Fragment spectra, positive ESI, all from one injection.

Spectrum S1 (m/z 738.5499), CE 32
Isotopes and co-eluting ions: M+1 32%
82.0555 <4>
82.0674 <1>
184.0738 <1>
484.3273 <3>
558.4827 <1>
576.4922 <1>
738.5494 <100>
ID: Ion formula probably C40H77NNaO9+. This scan alone may not settle the call. tR 17.6 min.

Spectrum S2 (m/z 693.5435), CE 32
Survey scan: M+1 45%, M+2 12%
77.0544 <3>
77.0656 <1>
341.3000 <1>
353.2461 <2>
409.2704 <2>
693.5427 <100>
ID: Ion formula probably C43H74NaO5+. This scan alone may not settle the call. tR 17.3 min.

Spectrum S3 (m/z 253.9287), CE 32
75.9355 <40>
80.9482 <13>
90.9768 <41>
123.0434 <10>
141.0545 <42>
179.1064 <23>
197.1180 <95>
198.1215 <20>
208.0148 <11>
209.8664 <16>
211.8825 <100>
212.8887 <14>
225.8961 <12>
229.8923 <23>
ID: Precursor loses C3H6 to 211.8825. Formula: undetermined. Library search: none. The spectrum may be mixed. tR 17.4 min.

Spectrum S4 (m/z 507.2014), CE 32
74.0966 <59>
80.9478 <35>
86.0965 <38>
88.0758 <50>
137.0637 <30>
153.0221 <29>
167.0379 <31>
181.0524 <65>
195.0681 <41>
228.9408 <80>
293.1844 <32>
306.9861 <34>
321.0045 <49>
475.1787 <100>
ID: Small ions: 88.0758 C4H10NO+, 86.0965 C5H12N+, 74.0966 C4H12N+. Formula: undetermined. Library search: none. tR 17.3 min.

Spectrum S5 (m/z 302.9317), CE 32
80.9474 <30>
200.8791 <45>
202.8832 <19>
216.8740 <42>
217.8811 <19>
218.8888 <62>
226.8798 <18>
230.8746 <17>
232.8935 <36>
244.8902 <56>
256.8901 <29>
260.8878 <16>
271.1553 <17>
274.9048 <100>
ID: Reads as inorganic or metal-containing ion. The spectrum may be mixed. tR 17.3 min.

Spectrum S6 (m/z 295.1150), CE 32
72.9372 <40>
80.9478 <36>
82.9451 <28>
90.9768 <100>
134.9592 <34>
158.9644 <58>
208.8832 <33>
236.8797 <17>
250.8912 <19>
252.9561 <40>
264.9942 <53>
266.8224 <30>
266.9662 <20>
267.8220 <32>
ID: Reads as inorganic or metal-containing ion. The spectrum may be mixed. tR 17.4 min.

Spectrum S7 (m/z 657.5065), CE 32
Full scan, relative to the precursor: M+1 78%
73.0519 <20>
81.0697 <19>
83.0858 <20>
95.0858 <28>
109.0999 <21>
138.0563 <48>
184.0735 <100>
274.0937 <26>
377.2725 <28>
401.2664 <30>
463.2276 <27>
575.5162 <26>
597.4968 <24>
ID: Small ions: 95.0858 C7H11+, 83.0858 C6H11+, 81.0697 C6H9+. Formula: undetermined. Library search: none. tR 17.4 min.

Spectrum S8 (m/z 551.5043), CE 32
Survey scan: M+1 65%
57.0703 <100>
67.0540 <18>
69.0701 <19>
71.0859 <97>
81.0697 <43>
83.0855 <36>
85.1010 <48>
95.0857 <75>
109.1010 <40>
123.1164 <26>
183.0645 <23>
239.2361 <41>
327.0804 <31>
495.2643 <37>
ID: Candidate ion formulas, none certain: C35H67O4+, score 0.63. If C35H67O4+: main product ions: 123.1164 C9H15+, 109.1010 C8H13+, 95.0857 C7H11+, 85.1010 C6H13+, 83.0855 C6H11+, 81.0697 C6H9+, 71.0859 C5H11+, 69.0701 C5H9+, 67.0540 C5H7+, 57.0703 C4H9+. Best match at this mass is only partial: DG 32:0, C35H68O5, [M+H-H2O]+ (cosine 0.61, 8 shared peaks). tR 17.4 min.

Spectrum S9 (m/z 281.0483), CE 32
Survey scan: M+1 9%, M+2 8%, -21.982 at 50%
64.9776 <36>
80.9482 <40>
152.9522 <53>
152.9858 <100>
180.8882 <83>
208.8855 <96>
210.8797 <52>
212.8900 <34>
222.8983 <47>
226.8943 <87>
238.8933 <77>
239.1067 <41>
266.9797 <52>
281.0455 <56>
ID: Reads as inorganic or metal-containing ion. tR 17.4 min.

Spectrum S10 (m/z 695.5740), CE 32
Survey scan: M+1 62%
80.9477 <4>
81.0700 <5> C6H9+
95.0862 <6> C7H11+
109.1010 <5> C8H13+
135.1165 <5> C10H15+
147.1175 <9> C11H15+
149.1336 <3>
161.1338 <7>
173.8688 <4>
327.2294 <100> C20H32NaO2+
369.3478 <6>
ID: Probably CE 20:4, C47H76O2, as [M+Na]+. tR 17.4 min.

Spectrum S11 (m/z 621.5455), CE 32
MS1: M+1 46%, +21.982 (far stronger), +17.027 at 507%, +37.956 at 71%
57.0702 <36> C4H9+
67.0544 <27> C5H7+
69.0702 <33> C5H9+
71.0856 <30> C5H11+
81.0699 <49> C6H9+
83.0857 <32> C6H11+
95.0855 <60> C7H11+
97.1014 <34> C7H13+
109.1015 <37> C8H13+
123.1170 <23> C9H15+
263.2375 <28> C18H31O+
337.2746 <84> C21H37O3+
341.3060 <100> C21H41O3+
603.5396 <26>
ID: Ion formula probably C39H73O5+. tR 17.2 min.

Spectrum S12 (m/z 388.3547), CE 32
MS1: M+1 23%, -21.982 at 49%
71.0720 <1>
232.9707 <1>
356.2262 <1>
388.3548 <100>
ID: The ion is C24H47NNaO+. This ion alone may not settle the call. tR 17.5 min.

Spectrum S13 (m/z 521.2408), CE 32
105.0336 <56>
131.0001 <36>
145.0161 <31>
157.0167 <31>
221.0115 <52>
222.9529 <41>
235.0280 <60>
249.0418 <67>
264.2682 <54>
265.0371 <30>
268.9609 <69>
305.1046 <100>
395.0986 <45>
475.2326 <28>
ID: Formula: undetermined. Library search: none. tR 17.3 min.

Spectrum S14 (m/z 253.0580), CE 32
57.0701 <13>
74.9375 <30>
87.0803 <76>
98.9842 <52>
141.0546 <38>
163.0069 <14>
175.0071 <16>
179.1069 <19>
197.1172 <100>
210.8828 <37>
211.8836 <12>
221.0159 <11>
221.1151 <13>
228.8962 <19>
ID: Small ions: 141.0546 C7H9O3+, 87.0803 C5H11O+, 57.0701 C4H9+. Formula: undetermined. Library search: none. The spectrum may be mixed. tR 17.2 min.

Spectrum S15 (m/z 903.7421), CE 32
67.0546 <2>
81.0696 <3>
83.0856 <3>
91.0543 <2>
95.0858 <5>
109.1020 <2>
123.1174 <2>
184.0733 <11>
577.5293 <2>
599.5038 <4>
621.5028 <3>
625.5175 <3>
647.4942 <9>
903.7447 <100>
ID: Small ions: 123.1174 C9H15+, 95.0858 C7H11+, 91.0543 C7H7+, 83.0856 C6H11+, 81.0696 C6H9+, 67.0546 C5H7+. Formula: undetermined. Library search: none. tR 17.3 min.

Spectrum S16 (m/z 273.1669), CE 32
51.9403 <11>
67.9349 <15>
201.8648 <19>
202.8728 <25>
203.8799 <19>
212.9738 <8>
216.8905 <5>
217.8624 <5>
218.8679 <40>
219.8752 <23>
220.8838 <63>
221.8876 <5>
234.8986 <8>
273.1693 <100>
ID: Reads as inorganic or metal-containing ion. The spectrum may be mixed. tR 17.6 min.

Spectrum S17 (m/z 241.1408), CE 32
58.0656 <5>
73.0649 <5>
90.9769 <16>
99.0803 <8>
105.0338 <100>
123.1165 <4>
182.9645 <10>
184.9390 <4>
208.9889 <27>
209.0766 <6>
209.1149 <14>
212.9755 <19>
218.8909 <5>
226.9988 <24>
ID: Small ions: 99.0803 C6H11O+, 73.0649 C4H9O+, 58.0656 C3H8N+. Formula: undetermined. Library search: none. The spectrum may be mixed. tR 17.6 min.

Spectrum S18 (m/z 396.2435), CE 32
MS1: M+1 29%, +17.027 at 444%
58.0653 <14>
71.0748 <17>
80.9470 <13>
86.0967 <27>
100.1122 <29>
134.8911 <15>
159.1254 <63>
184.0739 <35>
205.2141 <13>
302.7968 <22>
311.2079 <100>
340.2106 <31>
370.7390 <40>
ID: Small ions: 100.1122 C6H14N+, 86.0967 C5H12N+, 58.0653 C3H8N+. Formula: undetermined. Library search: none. tR 17.6 min.

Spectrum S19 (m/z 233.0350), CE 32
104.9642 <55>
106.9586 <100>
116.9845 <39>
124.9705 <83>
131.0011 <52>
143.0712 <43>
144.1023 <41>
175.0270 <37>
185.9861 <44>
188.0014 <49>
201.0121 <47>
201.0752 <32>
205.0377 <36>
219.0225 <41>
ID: Formula: undetermined. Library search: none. The spectrum may be mixed. tR 17.3 min.

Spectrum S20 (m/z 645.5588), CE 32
161.1352 <10>
277.2139 <100> C16H30NaO2+
369.3539 <12>
ID: Tentatively the lipid CE 16:1 (C43H74O2, [M+Na]+). This scan alone may not settle the call. The spectrum may be mixed. tR 17.6 min.

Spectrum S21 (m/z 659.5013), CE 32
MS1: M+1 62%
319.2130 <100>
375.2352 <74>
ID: The ion is C39H72KO5+. This ion alone may not settle the call. tR 17.3 min.

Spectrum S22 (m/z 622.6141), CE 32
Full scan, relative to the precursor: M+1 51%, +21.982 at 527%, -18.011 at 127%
82.0649 <4>
95.0853 <3>
250.2533 <3>
252.2684 <9> C17H34N+
264.2684 <100> C18H34N+
282.2761 <12>
302.7718 <3>
604.5922 <6>
ID: Tentatively the lipid Cer 40:1;O2 (C40H79NO3, [M+H]+). tR 17.6 min.

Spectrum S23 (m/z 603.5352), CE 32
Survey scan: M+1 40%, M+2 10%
57.0701 <22> C4H9+
67.0548 <29> C5H7+
69.0700 <11> C5H9+
71.0856 <20> C5H11+
81.0699 <41> C6H9+
83.0855 <12> C6H11+
85.1012 <14> C6H13+
93.0700 <9> C7H9+
95.0856 <47> C7H11+
97.1012 <12> C7H13+
109.1013 <26> C8H13+
123.1170 <13> C9H15+
263.2370 <11> C18H31O+
603.5349 <100> precursor
ID: Ion formula probably C39H71O4+. tR 17.2 min.

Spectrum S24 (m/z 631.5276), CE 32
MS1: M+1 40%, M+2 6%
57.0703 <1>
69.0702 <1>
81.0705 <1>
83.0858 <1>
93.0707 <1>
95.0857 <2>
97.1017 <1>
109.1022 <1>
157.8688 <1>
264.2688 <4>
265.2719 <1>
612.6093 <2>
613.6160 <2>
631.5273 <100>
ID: Small ions: 97.1017 C7H13+, 95.0857 C7H11+, 83.0858 C6H11+, 81.0705 C6H9+, 69.0702 C5H9+, 57.0703 C4H9+. Formula: undetermined. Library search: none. tR 17.5 min.

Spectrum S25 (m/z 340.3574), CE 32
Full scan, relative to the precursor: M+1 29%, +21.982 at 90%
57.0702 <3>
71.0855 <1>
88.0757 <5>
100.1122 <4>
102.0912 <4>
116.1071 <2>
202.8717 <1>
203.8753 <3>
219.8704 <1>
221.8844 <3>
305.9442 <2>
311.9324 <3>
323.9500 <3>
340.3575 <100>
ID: Ion formula probably C22H46NO+. tR 17.4 min.

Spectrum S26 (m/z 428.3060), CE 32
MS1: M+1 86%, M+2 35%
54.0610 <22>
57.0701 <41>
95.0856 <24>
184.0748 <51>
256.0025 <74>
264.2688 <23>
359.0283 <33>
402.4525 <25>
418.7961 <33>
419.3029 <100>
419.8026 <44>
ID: Small ions: 95.0856 C7H11+, 57.0701 C4H9+. Formula: undetermined. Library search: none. tR 17.2 min.

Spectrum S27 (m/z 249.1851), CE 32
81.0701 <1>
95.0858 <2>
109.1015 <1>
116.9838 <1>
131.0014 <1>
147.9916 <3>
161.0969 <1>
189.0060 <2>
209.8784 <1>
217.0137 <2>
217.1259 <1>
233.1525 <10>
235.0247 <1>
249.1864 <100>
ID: The ion is C16H25O2+. This scan alone may not settle the call. The spectrum may be mixed. tR 17.3 min.

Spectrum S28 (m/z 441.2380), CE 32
171.0053 <21>
315.1593 <100> C19H23O4+
326.0528 <14>
ID: Ion formula probably C25H33N2O5+. The spectrum may be mixed. tR 17.4 min.
Candidates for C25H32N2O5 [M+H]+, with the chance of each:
  Ifetroban, CCCCCNC(=O)c1coc(C2C3CCC(O3)C2Cc2ccccc2CCC(=O)O)n1 0.41
  other 0.59

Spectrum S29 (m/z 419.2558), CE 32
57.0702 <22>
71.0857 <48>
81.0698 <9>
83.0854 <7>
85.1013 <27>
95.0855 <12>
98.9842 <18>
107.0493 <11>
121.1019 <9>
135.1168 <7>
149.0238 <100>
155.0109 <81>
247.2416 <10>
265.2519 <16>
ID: Candidate ion formulas, none certain: C21H40O6P+, score 0.84. Top candidate: [M+H]+ of C21H39O6P. If C21H40O6P+: assigned ions: 265.2519 C18H33O+, 247.2416 C18H31+, 155.0109 C3H8O5P+, 149.0238 C8H5O3+, 135.1168 C10H15+, 121.1019 C9H13+, 107.0493 C7H7O+, 98.9842 H4O4P+, 95.0855 C7H11+, 85.1013 C6H13+, 83.0854 C6H11+, 81.0698 C6H9+, 71.0857 C5H11+, 57.0702 C4H9+. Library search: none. The spectrum may be mixed. tR 17.5 min.

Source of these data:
MS platform: Thermo Q Exactive HF-X Orbitrap
Sample metadata: run type: pooled QC; material: Seminal plasma; chromatography: Reversed phase; Acquity UPLC HSS T3 C18 (100 x 2.1mm, 1.8um)
Project: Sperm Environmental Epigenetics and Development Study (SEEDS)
